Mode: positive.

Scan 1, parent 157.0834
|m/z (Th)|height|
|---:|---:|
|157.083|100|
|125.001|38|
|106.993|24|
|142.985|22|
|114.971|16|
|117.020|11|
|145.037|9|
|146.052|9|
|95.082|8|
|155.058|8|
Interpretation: Ion formula probably C6H14NaO3+. This spectrum alone may not be enough to confirm it. Much of the strong signal is not assigned to this ion. RT = 50 s

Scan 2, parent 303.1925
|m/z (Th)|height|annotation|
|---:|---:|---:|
|285.181|100|C14H25N2O4+ (H2O lost)|
|126.090|15|C7H12NO+|
|159.114|14|C7H15N2O2+|
|286.180|14||
|213.018|12||
|303.194|10|C14H27N2O5+ precursor|
|239.179|9||
|214.022|8||
|187.107|8|C8H15N2O3+|
|112.054|7||
Interpretation: Likely formula C14H26N2O5 ([M+H]+, ion C14H27N2O5+). This scan alone may not settle the call. RT = 55 s

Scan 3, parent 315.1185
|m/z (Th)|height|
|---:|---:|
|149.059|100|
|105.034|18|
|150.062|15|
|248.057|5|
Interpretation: Ranked ion formulas (unconfirmed): C13H19N2O7+ (score 0.17, explains 53%). RT = 77 s

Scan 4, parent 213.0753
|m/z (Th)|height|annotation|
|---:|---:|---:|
|153.055|100|C8H9O3+ (C2H4O2 lost)|
|195.065|46|C10H11O4+ (H2O lost)|
|196.069|18||
|162.016|11||
|213.079|10||
|84.960|9||
|98.018|9||
|130.065|8||
|180.038|8||
|187.026|8||
Interpretation: Likely formula C10H12O5 ([M+H]+, ion C10H13O5+). RT = 114 s

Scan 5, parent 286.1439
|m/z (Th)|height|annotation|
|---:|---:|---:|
|121.065|100|C8H9O+|
|286.145|91|C17H20NO3+ precursor|
|138.094|43||
|107.050|32|C7H7O+|
|122.067|9||
|224.157|4||
|133.101|4|C10H13+|
|269.049|4||
Interpretation: Ion formula probably C17H20NO3+. This scan alone may not settle the call. RT = 179 s

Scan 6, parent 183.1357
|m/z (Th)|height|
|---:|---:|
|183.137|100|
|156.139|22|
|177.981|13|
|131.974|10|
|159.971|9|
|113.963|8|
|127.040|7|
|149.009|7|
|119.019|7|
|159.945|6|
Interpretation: No annotation. RT = 200 s

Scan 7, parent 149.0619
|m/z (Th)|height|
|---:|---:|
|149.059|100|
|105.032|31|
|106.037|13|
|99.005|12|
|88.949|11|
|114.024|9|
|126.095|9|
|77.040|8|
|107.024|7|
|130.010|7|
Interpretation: Neutral losses: H2O + NH3 to 114.024. Small ions: 77.040 C6H5+. RT = 209 s

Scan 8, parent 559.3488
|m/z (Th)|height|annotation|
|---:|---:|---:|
|190.123|100|C12H16NO+|
|444.284|60|C25H38N3O4+|
|559.352|34|C30H47N4O6+ precursor|
|303.206|24|C18H27N2O2+|
|229.156|21|C11H21N2O3+|
|331.187|20|C15H27N2O6+|
|191.127|18||
|332.205|18|C16H30NO6+|
|445.280|15|C24H37N4O4+|
|551.272|11||
Interpretation: Ion formula probably C30H47N4O6+. This scan alone may not settle the call. RT = 220 s

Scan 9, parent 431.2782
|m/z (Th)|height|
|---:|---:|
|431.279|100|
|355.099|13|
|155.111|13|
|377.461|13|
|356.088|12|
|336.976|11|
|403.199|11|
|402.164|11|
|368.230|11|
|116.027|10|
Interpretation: Ion formula probably C24H40NaO5+. This scan alone may not settle the call. RT = 236 s

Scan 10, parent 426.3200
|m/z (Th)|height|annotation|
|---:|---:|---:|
|355.264|100|C24H35O2+ (H9NO3 lost)|
|373.270|42||
|356.263|23||
|147.114|14||
|374.279|8||
|145.103|8||
|154.089|8||
|118.897|8||
|360.097|8||
|275.156|7||
Interpretation: Likely formula C24H40O5 ([M+NH4]+, ion C24H44NO5+). Likely class: Steroids and steroid derivatives. RT = 273 s

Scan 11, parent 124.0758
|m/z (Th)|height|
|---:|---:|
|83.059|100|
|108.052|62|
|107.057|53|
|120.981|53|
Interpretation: Ion formula C7H10NO+; adduct and structure open. RT = 295 s

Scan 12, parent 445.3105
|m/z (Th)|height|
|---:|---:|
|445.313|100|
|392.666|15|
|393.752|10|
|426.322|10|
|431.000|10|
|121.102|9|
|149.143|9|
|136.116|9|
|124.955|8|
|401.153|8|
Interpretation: Ion formula probably C31H41O2+. RT = 333 s

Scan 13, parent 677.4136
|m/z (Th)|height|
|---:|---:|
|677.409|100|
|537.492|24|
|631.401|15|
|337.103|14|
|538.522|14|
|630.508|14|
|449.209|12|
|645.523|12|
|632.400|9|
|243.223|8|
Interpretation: No confident match or formula. RT = 364 s

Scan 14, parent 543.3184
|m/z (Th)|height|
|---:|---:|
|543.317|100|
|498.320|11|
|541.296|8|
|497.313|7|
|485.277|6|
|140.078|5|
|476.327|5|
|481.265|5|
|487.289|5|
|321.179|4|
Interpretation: Neutral losses: CH2O2 to 497.313. RT = 396 s

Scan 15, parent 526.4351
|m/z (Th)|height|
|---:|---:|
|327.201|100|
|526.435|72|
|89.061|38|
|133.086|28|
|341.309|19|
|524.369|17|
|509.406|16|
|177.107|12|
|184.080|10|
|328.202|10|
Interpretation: Neutral losses: NH3 to 509.406. RT = 403 s

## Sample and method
Species: Homo sapiens
Instrument: impact
Preparation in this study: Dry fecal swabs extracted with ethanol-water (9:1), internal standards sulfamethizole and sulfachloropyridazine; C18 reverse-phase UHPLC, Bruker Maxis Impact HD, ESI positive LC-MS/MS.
Time: day 18
Clinical group: healthy
Extract: ethanol-water (9:1)
Material: feces
Method: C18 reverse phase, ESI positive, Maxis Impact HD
Data set: Malawi Legume Study
